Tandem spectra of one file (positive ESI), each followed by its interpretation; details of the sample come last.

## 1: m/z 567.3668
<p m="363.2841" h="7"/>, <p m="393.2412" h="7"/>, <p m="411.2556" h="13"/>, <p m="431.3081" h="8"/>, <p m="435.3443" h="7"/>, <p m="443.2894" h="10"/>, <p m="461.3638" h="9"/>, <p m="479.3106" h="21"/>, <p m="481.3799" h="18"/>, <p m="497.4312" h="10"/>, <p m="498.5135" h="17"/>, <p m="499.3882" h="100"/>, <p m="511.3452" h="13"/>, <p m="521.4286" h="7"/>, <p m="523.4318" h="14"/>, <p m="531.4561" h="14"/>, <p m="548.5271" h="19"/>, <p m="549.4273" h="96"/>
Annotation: Ion formula probably C35H51O6+. This scan alone may not settle the call. Much of the strong signal is not assigned to this ion. tR 666 s.

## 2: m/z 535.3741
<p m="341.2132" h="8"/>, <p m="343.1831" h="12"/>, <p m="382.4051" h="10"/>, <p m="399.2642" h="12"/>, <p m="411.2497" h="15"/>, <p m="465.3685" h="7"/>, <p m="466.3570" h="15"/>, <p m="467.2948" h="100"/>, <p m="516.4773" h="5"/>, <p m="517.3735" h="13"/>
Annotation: Ion formula probably C35H51O4+. This scan alone may not settle the call. Much of the strong signal is not assigned to this ion. tR 665 s.

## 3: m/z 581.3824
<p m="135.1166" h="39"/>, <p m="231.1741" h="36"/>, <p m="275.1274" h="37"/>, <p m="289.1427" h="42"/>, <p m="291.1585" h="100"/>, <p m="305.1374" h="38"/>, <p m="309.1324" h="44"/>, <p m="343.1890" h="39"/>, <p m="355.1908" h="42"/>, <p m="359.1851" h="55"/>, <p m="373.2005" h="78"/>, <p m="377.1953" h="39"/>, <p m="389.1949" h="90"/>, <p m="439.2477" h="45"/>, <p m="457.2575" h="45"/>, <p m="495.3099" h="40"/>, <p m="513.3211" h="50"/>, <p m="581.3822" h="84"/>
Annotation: Ion formula probably C36H53O6+. Estimated probability 0.88. tR 668 s.
Assigned peaks: 135.1166 C10H15+; 231.1741 C16H23O+; 275.1274 C16H19O4+; 289.1427 C17H21O4+; 291.1585 C17H23O4+; 305.1374 C17H21O5+; 309.1324 C16H21O6+; 343.1890 C21H27O4+; 355.1908 C22H27O4+; 359.1851 C21H27O5+; 373.2005 C22H29O5+; 377.1953 C21H29O6+; 389.1949 C22H29O6+; 439.2477 C27H35O5+; 457.2575 C27H37O6+; 495.3099 C31H43O5+ (loss of C5H10O); 513.3211 C31H45O6+ (loss of C5H8); 581.3822 precursor

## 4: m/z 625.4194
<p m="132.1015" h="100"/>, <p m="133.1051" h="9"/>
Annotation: Ion formula probably C37H57N2O6+. Estimated probability 0.68. tR 678 s.
Assigned peaks: 132.1015 C6H14NO2+

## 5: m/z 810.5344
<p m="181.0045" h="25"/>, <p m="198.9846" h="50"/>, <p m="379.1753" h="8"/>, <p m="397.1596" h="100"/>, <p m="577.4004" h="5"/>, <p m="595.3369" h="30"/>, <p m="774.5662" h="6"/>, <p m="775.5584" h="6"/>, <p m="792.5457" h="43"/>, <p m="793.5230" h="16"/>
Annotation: Composition C44H76NO12+; not identified further. This scan alone may not settle the call. tR 661 s.

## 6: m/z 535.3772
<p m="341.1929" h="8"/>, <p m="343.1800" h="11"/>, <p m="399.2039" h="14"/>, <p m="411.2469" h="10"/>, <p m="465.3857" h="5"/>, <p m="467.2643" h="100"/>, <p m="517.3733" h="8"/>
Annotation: Ion formula probably C35H51O4+. This scan alone may not settle the call. Much of the strong signal is not assigned to this ion. tR 674 s.

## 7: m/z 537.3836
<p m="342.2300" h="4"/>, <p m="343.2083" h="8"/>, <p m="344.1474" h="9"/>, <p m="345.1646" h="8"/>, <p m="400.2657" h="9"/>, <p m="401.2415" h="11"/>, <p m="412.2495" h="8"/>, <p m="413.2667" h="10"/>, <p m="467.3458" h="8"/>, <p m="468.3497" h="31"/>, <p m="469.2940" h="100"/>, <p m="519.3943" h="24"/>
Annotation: Ion formula probably C35H51O4+. What was isolated is the M+2 isotope of that ion. tR 674 s.

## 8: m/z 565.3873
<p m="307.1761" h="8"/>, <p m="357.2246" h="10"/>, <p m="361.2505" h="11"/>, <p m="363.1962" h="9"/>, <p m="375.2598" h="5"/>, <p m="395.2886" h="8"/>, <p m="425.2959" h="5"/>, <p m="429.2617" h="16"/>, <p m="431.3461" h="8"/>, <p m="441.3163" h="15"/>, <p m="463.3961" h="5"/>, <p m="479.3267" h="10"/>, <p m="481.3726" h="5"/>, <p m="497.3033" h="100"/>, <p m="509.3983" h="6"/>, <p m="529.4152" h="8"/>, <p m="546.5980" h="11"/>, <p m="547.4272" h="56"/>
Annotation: Ion formula probably C36H53O5+. This scan alone may not settle the call. Much of the strong signal is not assigned to this ion. tR 670 s.

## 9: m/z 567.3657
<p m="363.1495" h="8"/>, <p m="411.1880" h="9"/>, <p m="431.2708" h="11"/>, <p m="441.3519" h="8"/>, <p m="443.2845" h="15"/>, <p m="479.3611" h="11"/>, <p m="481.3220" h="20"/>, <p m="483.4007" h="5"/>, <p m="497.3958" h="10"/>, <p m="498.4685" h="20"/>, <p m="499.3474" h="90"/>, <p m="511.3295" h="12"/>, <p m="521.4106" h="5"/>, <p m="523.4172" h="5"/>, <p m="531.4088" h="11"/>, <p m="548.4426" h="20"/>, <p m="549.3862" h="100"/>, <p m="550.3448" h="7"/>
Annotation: Ion formula probably C35H51O6+. This scan alone may not settle the call. Much of the strong signal is not assigned to this ion. tR 657 s.

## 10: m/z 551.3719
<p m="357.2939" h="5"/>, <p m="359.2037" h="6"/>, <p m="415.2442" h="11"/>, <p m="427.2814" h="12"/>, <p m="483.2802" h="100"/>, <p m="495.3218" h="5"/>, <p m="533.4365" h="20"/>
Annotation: Ion formula probably C35H51O5+. This scan alone may not settle the call. Much of the strong signal is not assigned to this ion. tR 658 s.

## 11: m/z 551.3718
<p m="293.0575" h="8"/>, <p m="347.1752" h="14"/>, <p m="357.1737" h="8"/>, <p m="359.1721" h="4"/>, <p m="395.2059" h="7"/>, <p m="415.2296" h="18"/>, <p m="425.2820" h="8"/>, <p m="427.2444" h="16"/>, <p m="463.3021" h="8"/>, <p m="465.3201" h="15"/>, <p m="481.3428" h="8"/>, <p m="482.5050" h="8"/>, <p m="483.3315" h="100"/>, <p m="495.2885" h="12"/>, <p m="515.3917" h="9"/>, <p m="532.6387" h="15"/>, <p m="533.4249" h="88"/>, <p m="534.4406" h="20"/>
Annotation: Composition C35H51O5+; not identified further. This scan alone may not settle the call. Much of the strong signal is not assigned to this ion. tR 676 s.

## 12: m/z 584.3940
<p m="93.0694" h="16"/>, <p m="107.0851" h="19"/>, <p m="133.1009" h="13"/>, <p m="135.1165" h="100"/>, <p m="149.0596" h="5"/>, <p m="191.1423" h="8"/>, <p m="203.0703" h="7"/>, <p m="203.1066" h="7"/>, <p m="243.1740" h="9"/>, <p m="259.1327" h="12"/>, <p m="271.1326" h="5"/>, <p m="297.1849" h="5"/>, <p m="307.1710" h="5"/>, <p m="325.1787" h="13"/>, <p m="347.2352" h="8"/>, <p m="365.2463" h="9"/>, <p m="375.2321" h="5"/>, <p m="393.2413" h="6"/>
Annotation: Ion formula probably C35H54NO6+. Another ion of the same compound would help confirm this. Estimated probability 0.63. tR 664 s.
Assigned peaks: 93.0694 C7H9+; 107.0851 C8H11+; 133.1009 C10H13+; 135.1165 C10H15+; 149.0596 C9H9O2+; 191.1423 C13H19O+; 203.0703 C12H11O3+; 203.1066 C13H15O2+; 243.1740 C17H23O+; 259.1327 C16H19O3+; 271.1326 C17H19O3+; 297.1849 C20H25O2+; 325.1787 C21H25O3+; 347.2352 C25H31O+; 365.2463 C25H33O2+; 393.2413 C26H33O3+

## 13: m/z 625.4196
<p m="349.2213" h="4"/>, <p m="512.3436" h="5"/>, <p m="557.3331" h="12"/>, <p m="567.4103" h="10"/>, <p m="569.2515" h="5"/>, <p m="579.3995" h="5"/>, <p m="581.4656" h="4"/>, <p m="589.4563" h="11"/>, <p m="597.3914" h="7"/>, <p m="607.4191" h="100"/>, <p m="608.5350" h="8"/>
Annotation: Ion formula probably C37H57N2O6+. This scan alone may not settle the call. Much of the strong signal is not assigned to this ion. tR 664 s.

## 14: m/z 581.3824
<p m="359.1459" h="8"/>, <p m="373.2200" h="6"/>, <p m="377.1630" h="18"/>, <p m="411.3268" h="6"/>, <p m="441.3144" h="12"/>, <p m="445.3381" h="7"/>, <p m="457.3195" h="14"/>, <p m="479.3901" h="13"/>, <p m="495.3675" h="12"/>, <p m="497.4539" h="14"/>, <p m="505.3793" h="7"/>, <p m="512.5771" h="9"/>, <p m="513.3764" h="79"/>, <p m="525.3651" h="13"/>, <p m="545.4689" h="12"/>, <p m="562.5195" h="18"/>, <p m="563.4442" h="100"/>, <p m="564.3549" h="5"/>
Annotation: Ion formula probably C36H53O6+. This scan alone may not settle the call. Much of the strong signal is not assigned to this ion. tR 669 s.

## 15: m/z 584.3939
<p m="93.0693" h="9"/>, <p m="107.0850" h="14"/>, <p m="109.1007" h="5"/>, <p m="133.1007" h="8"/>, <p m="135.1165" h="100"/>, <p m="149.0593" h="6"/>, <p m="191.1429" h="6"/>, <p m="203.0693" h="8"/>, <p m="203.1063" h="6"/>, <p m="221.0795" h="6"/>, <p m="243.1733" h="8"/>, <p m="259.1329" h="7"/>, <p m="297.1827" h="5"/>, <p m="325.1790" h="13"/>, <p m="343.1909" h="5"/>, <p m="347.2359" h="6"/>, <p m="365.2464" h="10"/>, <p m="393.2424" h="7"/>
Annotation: Candidate ion formulas, none certain: C35H54NO6+ (96% of fragment height). If C35H54NO6+: fragment formulas: 393.2424 C26H33O3+, 365.2464 C25H33O2+, 347.2359 C25H31O+, 343.1909 C21H27O4+, 325.1790 C21H25O3+, 297.1827 C20H25O2+, 259.1329 C16H19O3+, 243.1733 C17H23O+, 221.0795 C12H13O4+, 203.1063 C13H15O2+, 203.0693 C12H11O3+, 191.1429 C13H19O+, 149.0593 C9H9O2+, 135.1165 C10H15+, 133.1007 C10H13+, 109.1007 C8H13+, 107.0850 C8H11+, 93.0693 C7H9+. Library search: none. tR 674 s.

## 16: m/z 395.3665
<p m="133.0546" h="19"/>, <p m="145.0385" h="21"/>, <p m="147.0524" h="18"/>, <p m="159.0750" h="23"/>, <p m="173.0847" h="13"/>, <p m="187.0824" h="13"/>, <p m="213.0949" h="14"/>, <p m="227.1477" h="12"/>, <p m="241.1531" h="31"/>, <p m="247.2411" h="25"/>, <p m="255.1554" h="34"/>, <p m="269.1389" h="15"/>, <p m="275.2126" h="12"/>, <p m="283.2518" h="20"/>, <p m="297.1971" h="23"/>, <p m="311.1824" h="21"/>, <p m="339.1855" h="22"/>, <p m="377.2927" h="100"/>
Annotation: Ion formula probably C29H47+. This scan alone may not settle the call. Much of the strong signal is not assigned to this ion. tR 671 s.

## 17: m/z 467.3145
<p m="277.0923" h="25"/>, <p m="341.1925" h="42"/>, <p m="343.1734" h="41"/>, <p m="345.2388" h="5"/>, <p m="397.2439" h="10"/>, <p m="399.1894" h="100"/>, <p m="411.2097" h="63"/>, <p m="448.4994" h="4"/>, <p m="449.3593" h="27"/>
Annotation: Ion formula probably C30H43O4+. This scan alone may not settle the call. Much of the strong signal is not assigned to this ion. tR 672 s.

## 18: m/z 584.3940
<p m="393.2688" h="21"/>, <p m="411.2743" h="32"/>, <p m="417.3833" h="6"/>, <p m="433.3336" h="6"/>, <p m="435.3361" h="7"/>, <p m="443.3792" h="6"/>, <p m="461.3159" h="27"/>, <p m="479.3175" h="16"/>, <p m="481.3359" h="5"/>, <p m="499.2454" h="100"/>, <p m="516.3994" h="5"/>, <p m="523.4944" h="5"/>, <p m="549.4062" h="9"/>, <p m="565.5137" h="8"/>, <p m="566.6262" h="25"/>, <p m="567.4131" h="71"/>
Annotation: Ion formula probably C35H54NO6+. Another ion of the same compound would help confirm this. Much of the strong signal is not assigned to this ion. tR 664 s.

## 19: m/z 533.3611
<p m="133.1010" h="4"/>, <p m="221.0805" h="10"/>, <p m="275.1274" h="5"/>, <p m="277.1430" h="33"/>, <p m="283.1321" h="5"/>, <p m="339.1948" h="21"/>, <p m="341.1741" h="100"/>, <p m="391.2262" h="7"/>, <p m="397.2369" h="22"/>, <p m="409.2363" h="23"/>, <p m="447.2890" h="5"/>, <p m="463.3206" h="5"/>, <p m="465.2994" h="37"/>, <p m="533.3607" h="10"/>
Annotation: Ion formula probably C35H49O4+. Estimated probability 0.87. tR 668 s.
Assigned peaks: 133.1010 C10H13+; 221.0805 C12H13O4+; 275.1274 C16H19O4+; 277.1430 C16H21O4+; 283.1321 C18H19O3+; 339.1948 C22H27O3+; 341.1741 C21H25O4+; 391.2262 C26H31O3+; 397.2369 C25H33O4+; 409.2363 C26H33O4+; 447.2890 C30H39O3+ (loss of C5H10O); 463.3206 C31H43O3+ (loss of C4H6O); 465.2994 C30H41O4+ (loss of C5H8); 533.3607 precursor

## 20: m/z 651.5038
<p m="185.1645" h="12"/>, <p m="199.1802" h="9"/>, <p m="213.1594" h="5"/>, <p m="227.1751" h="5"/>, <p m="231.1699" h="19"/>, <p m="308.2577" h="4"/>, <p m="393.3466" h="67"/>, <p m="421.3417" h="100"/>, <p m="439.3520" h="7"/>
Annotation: Ion formula probably C36H67N4O6+. Estimated probability 0.64. tR 675 s.
Assigned peaks: 185.1645 C10H21N2O+; 199.1802 C11H23N2O+; 213.1594 C11H21N2O2+; 227.1751 C12H23N2O2+; 231.1699 C11H23N2O3+; 308.2577 C19H34NO2+; 393.3466 C24H45N2O2+; 421.3417 C25H45N2O3+; 439.3520 C25H47N2O4+

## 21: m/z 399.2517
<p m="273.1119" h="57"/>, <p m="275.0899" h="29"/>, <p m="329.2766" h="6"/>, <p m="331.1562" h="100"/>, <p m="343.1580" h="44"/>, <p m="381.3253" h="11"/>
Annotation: Composition C25H35O4+; not identified further. This scan alone may not settle the call. Much of the strong signal is not assigned to this ion. tR 656 s.

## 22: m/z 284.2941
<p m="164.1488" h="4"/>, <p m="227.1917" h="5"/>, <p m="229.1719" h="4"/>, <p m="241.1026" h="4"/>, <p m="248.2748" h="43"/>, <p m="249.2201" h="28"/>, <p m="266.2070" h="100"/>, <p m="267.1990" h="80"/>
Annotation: Ion formula probably C18H38NO+. Much of the strong signal is not assigned to this ion. tR 678 s.

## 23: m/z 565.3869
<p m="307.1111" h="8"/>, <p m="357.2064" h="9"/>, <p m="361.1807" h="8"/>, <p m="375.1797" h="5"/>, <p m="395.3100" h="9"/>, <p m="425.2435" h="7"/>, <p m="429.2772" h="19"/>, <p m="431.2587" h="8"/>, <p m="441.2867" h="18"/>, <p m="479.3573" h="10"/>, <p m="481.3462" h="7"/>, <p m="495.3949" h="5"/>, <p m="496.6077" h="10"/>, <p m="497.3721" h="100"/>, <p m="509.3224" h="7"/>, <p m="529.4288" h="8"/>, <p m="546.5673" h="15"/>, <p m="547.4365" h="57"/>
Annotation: Ion formula probably C36H53O5+. This scan alone may not settle the call. Much of the strong signal is not assigned to this ion. tR 660 s.

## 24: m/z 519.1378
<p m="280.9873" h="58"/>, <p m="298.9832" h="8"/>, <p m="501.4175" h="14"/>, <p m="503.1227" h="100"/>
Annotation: Likely siloxane background ion. This scan alone may not settle the call. Estimated probability 0.93. tR 682 s.

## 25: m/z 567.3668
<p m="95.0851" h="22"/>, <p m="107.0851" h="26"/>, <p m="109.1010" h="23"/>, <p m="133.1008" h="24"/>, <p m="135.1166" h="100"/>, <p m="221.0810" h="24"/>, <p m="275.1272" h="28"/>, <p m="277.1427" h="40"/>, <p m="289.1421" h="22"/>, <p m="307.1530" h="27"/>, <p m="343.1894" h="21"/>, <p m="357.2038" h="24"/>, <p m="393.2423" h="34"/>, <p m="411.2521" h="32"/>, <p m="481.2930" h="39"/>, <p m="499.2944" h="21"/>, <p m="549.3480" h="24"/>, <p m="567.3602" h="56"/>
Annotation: Candidate ion formulas, none certain: C35H51O6+ (91% of fragment height). If C35H51O6+: main product ions: 481.2930 C30H41O5+, 411.2521 C26H35O4+, 393.2423 C26H33O3+, 357.2038 C22H29O4+, 343.1894 C21H27O4+, 307.1530 C17H23O5+, 289.1421 C17H21O4+, 277.1427 C16H21O4+, 275.1272 C16H19O4+, 221.0810 C12H13O4+, 135.1166 C10H15+, 133.1008 C10H13+, 109.1010 C8H13+, 107.0851 C8H11+, 95.0851 C7H11+. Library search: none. tR 666 s.

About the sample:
Source given for the study: soil microbial community
Mass spectrometer: LTQ Orbitrap Velos Pro
Time: 90 min after wet-up
Treatment: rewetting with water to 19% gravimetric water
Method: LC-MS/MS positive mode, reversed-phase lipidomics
Material: arid grassland soil
Study: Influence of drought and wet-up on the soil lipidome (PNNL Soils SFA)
Keywords: soil lipidomics, drought, wet-up
Accession: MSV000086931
